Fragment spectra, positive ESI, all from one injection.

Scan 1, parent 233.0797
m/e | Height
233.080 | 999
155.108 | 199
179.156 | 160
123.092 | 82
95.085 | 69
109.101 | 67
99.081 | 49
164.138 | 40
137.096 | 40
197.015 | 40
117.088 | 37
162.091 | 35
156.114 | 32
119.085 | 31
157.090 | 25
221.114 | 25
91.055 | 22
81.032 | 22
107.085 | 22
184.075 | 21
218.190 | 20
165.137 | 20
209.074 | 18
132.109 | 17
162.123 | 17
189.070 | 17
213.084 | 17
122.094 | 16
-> Low-mass fragments fit 137.096 C9H13O+, 119.085 C9H11+, 109.101 C8H13+, 107.085 C8H11+. It comes off at 3.2 min.

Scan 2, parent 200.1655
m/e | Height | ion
200.165 | 999 | precursor
182.154 | 125 | C11H20NO+
99.081 | 106 | C6H11O+
95.085 | 78 | 
181.124 | 77 | 
88.075 | 59 | C4H10NO+
164.144 | 56 | C11H18N+
128.107 | 45 | C7H14NO+
93.073 | 37 | 
153.128 | 37 | C10H17O+
98.098 | 31 | 
83.050 | 30 | C5H7O+
109.101 | 30 | C8H13+
137.133 | 29 | C10H17+
121.102 | 25 | C9H13+
96.079 | 25 | 
167.076 | 25 | 
85.065 | 22 | C5H9O+
109.065 | 22 | C7H9O+
143.109 | 19 | 
183.154 | 18 | 
87.100 | 18 | 
154.156 | 18 | 
156.107 | 18 | 
172.088 | 18 | 
86.060 | 17 | C4H8NO+
86.101 | 17 | 
182.069 | 17 | 
-> Tentative composition C11H22NO2+. Confidence 0.80. It comes off at 3.2 min.

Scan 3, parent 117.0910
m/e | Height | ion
117.091 | 999 | precursor
89.060 | 670 | C4H9O2+
75.043 | 260 | 
87.044 | 144 | C4H7O2+
81.069 | 45 | 
83.050 | 45 | C5H7O+
91.054 | 35 | 
89.036 | 31 | 
105.027 | 31 | 
115.076 | 27 | 
101.062 | 22 | 
-> C6H13O2+; most likely C6H12O2 as [M+H]+. No structure assigned. This scan alone may not settle the call. Confidence 0.84. It comes off at 3.2 min.
Ranked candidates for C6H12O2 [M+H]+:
hexanoate, CCCCCC(=O)O: 34%
Methyl pentanoate, CCCCC(=O)OC: 10%
2-ethylbutyric acid, CCC(CC)C(=O)O: 6%
4-Methylvaleric acid, CC(C)CCC(=O)O: 4%
2-Methylvaleric Acid, CCCC(C)C(=O)O: 4%
something else: 42%

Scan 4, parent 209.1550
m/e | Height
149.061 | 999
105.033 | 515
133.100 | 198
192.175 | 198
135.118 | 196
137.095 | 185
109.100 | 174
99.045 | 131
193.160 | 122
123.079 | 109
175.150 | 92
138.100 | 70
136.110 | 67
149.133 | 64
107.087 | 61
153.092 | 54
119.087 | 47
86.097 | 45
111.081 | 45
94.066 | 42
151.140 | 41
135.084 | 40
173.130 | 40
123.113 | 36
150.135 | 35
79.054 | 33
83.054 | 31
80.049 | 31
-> Ion formula C13H21O2+; adduct and structure open. This scan alone may not settle the call. It comes off at 3.2 min.

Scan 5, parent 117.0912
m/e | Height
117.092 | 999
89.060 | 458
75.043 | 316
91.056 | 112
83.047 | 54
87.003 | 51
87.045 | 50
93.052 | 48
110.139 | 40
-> Ion formula C6H13O2+; adduct and structure open. This scan alone may not settle the call. It comes off at 3.2 min.

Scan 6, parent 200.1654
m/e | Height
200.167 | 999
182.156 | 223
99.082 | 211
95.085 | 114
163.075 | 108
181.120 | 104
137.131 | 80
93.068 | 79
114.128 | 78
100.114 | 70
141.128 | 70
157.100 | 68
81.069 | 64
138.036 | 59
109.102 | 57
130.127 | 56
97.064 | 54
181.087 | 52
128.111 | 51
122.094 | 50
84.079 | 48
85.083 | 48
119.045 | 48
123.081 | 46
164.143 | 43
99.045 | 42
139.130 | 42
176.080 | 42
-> Losses from the precursor: 2 H2O to 164.143, C3H9NO2 to 109.102. Low-mass fragments fit 141.128 C9H17O+, 114.128 C7H16N+, 109.102 C8H13+, 99.045 C5H7O2+. It comes off at 3.2 min.

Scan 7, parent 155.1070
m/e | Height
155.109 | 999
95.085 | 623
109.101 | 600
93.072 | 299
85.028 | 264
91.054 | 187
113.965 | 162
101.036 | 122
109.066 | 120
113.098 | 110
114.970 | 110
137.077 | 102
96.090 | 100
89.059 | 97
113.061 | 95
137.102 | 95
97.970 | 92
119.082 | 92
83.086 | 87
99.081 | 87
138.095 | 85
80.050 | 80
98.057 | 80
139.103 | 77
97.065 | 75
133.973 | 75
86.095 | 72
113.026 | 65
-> Losses from the precursor: CH2O2 to 109.101, C2H6O to 109.066, C2H4O2 to 95.085. Low-mass fragments fit 109.101 C8H13+, 99.081 C6H11O+, 97.065 C6H9O+, 95.085 C7H11+, 85.028 C4H5O2+, 83.086 C6H11+, 80.050 C5H6N+. It comes off at 3.2 min.

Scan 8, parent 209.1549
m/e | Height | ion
149.061 | 999 | 
105.033 | 836 | C7H5O+
135.118 | 208 | C10H15+
109.101 | 177 | C8H13+
175.151 | 102 | 
137.097 | 100 | C9H13O+
209.157 | 98 | 
133.102 | 89 | C10H13+
86.096 | 79 | 
81.069 | 74 | C6H9+
107.084 | 69 | 
99.044 | 67 | C5H7O2+
77.038 | 64 | C6H5+
93.066 | 60 | 
149.132 | 59 | C11H17+
192.176 | 57 | 
153.097 | 55 | 
83.051 | 54 | 
95.050 | 51 | C6H7O+
95.082 | 50 | 
119.088 | 50 | 
91.054 | 48 | C7H7+
163.112 | 46 | C11H15O+
109.063 | 42 | 
151.144 | 41 | 
106.036 | 40 | 
136.112 | 36 | 
193.162 | 36 | 
-> Ion formula C13H21O2+; adduct and structure open. This scan alone may not settle the call. Confidence 0.97. It comes off at 3.2 min.
Ranked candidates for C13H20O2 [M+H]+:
CC(=O)C=CC12OC1(C)CCCC2(C)C: 41%
hydroxy-beta-ionone, CC(=O)C=CC1=C(C)CC(O)CC1(C)C: 6%
Nectriatone C, CC(=O)C=CC1(C)C(C)CCC(=O)C1C: 4%
something else: 49%

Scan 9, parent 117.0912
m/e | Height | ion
117.093 | 999 | 
89.060 | 526 | C4H9O2+
87.044 | 229 | C4H7O2+
75.046 | 218 | 
88.073 | 105 | 
111.973 | 92 | 
99.083 | 71 | 
81.067 | 53 | 
83.048 | 34 | C5H7O+
-> C6H13O2+; most likely C6H12O2 as [M+H]+. No structure assigned. This scan alone may not settle the call. Confidence 0.89. It comes off at 3.3 min.
Ranked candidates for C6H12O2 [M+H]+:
2-Methylvaleric Acid, CCCC(C)C(=O)O: 14%
2-ethylbutyric acid, CCC(CC)C(=O)O: 12%
hexanoate, CCCCCC(=O)O: 10%
2,2-dimethylbutyric acid, CCC(C)(C)C(=O)O: 9%
Butyl acetate, CCCCOC(C)=O: 8%
something else: 47%

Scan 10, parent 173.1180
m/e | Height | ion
95.086 | 999 | C7H11+
113.096 | 583 | C7H13O+
137.098 | 439 | 
93.069 | 282 | C7H9+
109.099 | 203 | 
119.085 | 125 | C9H11+
96.088 | 112 | 
165.093 | 69 | 
113.061 | 62 | 
83.088 | 60 | 
128.991 | 58 | 
119.036 | 57 | 
130.068 | 57 | 
140.982 | 56 | 
151.057 | 56 | 
110.106 | 54 | 
155.107 | 54 | C9H15O2+
105.070 | 53 | C8H9+
81.071 | 52 | 
79.024 | 50 | 
146.045 | 50 | 
113.966 | 49 | 
101.060 | 47 | C5H9O2+
124.997 | 46 | 
153.958 | 46 | 
127.112 | 45 | C8H15O+
130.967 | 45 | 
102.023 | 43 | 
-> C9H17O3+; most likely C9H16O3 as [M+H]+. No structure assigned. This scan alone may not settle the call. Confidence 0.76. It comes off at 3.3 min.

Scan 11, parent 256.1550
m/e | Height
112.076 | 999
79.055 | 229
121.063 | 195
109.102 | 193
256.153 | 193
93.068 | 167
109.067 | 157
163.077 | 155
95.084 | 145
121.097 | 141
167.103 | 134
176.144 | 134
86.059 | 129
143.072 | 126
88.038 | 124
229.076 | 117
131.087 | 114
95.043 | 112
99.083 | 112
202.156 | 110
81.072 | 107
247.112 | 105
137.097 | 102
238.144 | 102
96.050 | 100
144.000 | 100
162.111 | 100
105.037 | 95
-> C13H22NO4+; most likely C13H21NO4 as [M+H]+. No structure assigned. It comes off at 3.3 min.

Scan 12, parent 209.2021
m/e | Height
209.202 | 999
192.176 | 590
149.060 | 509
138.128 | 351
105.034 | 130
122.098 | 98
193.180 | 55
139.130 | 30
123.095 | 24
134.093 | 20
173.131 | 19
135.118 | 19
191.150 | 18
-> Tentative composition C13H25N2+. The call may need more than this one scan. It comes off at 3.3 min.

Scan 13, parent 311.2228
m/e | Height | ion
211.170 | 999 | C13H23O2+
193.160 | 893 | 
155.108 | 699 | 
127.112 | 637 | C8H15O+
275.202 | 475 | C18H27O2+
293.212 | 454 | C18H29O3+
125.097 | 374 | C8H13O+
123.080 | 368 | C8H11O+
175.149 | 330 | C13H19+
149.061 | 264 | 
127.075 | 254 | C7H11O2+
309.254 | 232 | 
133.102 | 219 | 
99.080 | 216 | C6H11O+
169.120 | 213 | 
121.065 | 211 | C8H9O+
107.086 | 210 | C8H11+
309.219 | 209 | 
109.102 | 206 | 
151.114 | 204 | 
257.193 | 195 | 
135.119 | 191 | 
183.105 | 190 | 
81.071 | 187 | 
99.045 | 181 | C5H7O2+
119.087 | 174 | 
85.065 | 170 | C5H9O+
207.138 | 169 | C13H19O2+
-> Ion formula C18H31O4+; adduct and structure open. This scan alone may not settle the call. Confidence 0.97. It comes off at 3.3 min.

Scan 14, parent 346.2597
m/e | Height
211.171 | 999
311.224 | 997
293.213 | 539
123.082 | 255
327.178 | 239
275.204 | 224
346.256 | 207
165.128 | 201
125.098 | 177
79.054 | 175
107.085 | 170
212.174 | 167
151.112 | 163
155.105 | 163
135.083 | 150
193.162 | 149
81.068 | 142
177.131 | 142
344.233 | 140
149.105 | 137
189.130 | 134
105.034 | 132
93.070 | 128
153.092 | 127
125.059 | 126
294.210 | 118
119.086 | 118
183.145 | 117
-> Tentative composition C18H36NO5+. It comes off at 3.3 min.

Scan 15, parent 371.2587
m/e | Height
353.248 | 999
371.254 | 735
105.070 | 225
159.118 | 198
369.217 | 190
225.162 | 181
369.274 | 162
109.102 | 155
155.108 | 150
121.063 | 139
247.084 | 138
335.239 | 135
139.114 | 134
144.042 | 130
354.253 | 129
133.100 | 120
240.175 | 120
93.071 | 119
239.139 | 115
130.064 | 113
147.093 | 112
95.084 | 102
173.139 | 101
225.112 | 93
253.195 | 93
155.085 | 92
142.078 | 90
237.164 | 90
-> Losses from the precursor: H2O to 353.248. Low-mass fragments fit 155.085 C12H11+, 105.070 C8H9+. It comes off at 3.3 min.

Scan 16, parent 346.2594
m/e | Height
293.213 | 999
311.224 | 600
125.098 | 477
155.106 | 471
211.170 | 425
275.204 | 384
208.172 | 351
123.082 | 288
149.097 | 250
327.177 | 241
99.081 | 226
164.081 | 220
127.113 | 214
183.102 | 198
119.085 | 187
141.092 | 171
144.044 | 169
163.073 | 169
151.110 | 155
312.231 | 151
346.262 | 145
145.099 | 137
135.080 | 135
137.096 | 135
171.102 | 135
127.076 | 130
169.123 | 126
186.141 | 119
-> Tentative composition C18H36NO5+. This scan alone may not settle the call. It comes off at 3.3 min.

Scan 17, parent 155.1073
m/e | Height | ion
95.085 | 999 | C7H11+
155.108 | 808 | precursor
109.102 | 598 | C8H13+
137.095 | 271 | C9H13O+
119.087 | 257 | 
85.027 | 184 | 
127.110 | 163 | 
93.070 | 154 | C7H9+
113.060 | 149 | C6H9O2+
99.079 | 127 | 
101.060 | 124 | C5H9O2+
91.052 | 69 | 
113.965 | 65 | 
131.973 | 60 | 
96.090 | 58 | 
87.043 | 51 | 
81.070 | 50 | C6H9+
111.082 | 48 | 
146.063 | 43 | 
138.099 | 41 | 
138.031 | 37 | 
79.054 | 34 | 
-> C9H15O2+; most likely C9H14O2 as [M+H]+. No structure assigned. This scan alone may not settle the call. Confidence 0.93. It comes off at 3.4 min.

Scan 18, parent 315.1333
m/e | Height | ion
149.060 | 999 | C9H9O2+
227.119 | 764 | 
287.140 | 668 | C16H19N2O3+
269.129 | 512 | C16H17N2O2+
255.114 | 487 | 
297.125 | 377 | 
105.034 | 315 | C7H5O+
212.095 | 315 | C13H12N2O+•
315.135 | 279 | precursor
85.028 | 256 | C4H5O2+
183.093 | 209 | C12H11N2+
211.085 | 205 | 
210.093 | 197 | 
255.160 | 162 | 
213.102 | 160 | C13H13N2O+
240.091 | 159 | 
209.116 | 145 | 
199.123 | 144 | C13H15N2+
288.141 | 144 | 
272.116 | 141 | C15H16N2O3+•
270.113 | 131 | C16H16NO3+
253.134 | 129 | C16H17N2O+
199.087 | 123 | C12H11N2O+
167.071 | 120 | C9H11O3+
259.146 | 112 | 
182.098 | 106 | 
313.213 | 102 | 
226.109 | 100 | 
-> C17H19N2O4+; most likely C17H18N2O4 as [M+H]+. No structure assigned. This scan alone may not settle the call. Confidence 0.72. It comes off at 3.4 min.

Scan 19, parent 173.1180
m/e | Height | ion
155.107 | 999 | C9H15O2+
95.085 | 357 | C7H11+
137.096 | 236 | C9H13O+
119.085 | 214 | C9H11+
109.100 | 176 | C8H13+
85.027 | 124 | 
156.109 | 63 | 
149.940 | 46 | 
115.065 | 44 | 
126.089 | 41 | 
113.056 | 40 | 
111.965 | 39 | 
139.986 | 37 | 
84.013 | 36 | 
161.063 | 34 | 
113.095 | 34 | 
150.103 | 34 | 
96.090 | 33 | 
-> C9H17O3+; most likely C9H16O3 as [M+H]+. No structure assigned. This scan alone may not settle the call. Confidence 0.85. It comes off at 3.4 min.

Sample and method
Organism: Homo sapiens
Mass spectrometer: maXis
Run details: clinical group: rotavirus vaccine responder; treatment: antibiotic use: <1 month; cesarean delivery: No; extract: 90% ethanol; material: stool
Title: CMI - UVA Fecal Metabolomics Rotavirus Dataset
Keywords: CMI, GNPS, Fecal, Metabolomics
MassIVE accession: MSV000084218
